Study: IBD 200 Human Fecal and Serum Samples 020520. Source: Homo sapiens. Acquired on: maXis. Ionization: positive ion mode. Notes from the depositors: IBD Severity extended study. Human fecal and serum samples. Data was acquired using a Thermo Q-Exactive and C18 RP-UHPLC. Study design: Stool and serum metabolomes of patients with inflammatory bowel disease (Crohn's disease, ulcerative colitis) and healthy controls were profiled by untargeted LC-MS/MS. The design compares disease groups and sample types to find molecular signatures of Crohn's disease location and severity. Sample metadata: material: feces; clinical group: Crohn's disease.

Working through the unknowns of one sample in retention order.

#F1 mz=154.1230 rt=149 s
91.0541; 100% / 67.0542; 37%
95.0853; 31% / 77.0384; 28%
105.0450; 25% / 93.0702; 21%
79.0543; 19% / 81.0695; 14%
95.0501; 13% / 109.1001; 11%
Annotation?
Tentatively gabapentin, NCC1(CC(=O)O)CCCCC1 (C9H17NO2, [M+H-H2O]+).
Ranked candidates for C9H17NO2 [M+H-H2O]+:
  gabapentin, NCC1(CC(=O)O)CCCCC1 (0.65)
  other (0.35)
Fragment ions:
  95.0853 C7H11+ (C2H5NO lost)
  95.0501 C6H7O+ (C3H9N lost)
  93.0702 C7H9+ (C2H7NO lost)
  91.0541 C7H7+ (C2H9NO lost)
  81.0695 C6H9+ (C3H7NO lost)
  79.0543 C6H7+ (C3H9NO lost)
  77.0384 C6H5+ (C3H11NO lost)
  67.0542 C5H7+ (C4H9NO lost)

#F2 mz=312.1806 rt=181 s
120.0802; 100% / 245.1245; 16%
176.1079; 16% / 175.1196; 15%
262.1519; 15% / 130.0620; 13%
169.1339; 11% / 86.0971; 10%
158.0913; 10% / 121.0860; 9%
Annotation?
By mass alone: 169.1339 C9H17N2O+, 120.0802 C8H10N+. Commonly read as 120.0802 (phenylalanine immonium), though other structures fit.

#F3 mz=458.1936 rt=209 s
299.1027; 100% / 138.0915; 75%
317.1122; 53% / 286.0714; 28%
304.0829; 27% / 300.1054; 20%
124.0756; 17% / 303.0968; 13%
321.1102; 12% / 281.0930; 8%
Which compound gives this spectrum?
Ion formula probably C23H28N3O7+.
Fragment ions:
  321.1102 C18H15N3O3+•
  317.1122 C16H17N2O5+
  303.0968 C15H15N2O5+
  299.1027 C16H15N2O4+
  286.0714 C15H12NO5+
  138.0915 C8H12NO+
  124.0756 C7H10NO+

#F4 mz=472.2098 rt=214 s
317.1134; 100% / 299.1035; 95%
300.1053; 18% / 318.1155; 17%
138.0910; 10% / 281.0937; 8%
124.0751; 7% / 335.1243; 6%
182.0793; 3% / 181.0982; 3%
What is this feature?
Ion formula probably C24H30N3O7+.
Fragment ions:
  335.1243 C16H19N2O6+
  317.1134 C16H17N2O5+
  299.1035 C16H15N2O4+
  138.0910 C8H12NO+
  124.0751 C7H10NO+

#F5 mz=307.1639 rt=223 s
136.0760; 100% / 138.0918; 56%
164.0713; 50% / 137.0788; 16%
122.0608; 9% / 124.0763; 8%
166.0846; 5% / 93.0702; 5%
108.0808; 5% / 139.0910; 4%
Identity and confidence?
By mass alone: 138.0918 C8H12NO+, 136.0760 C8H10NO+. Commonly read as 136.0760 (tyrosine immonium), though other structures fit.

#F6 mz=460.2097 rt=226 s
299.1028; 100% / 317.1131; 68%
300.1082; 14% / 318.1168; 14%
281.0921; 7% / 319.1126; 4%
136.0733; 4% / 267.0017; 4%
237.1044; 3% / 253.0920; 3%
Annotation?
Ion formula probably C23H30N3O7+.
Fragment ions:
  317.1131 C16H17N2O5+
  299.1028 C16H15N2O4+
  281.0921 C16H13N2O3+

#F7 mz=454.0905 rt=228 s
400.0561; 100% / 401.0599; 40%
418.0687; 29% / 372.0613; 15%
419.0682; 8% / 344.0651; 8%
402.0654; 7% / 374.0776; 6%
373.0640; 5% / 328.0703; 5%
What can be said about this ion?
Losses from the precursor: 2 H2O to 418.0687, 3 H2O to 400.0561.

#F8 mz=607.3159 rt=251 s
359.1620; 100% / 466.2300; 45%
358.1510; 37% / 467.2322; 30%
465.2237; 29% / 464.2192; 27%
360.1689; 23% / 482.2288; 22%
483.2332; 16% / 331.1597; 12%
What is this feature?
Ion C33H43N4O7+, likely [M+H]+ of C33H42N4O7; structure open. This scan alone may not settle the call.
Fragment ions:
  482.2288 C26H32N3O6+
  467.2322 C30H31N2O3+
  360.1689 C19H24N2O5+•
  359.1620 C22H21N3O2+•
  358.1510 C19H22N2O5+•
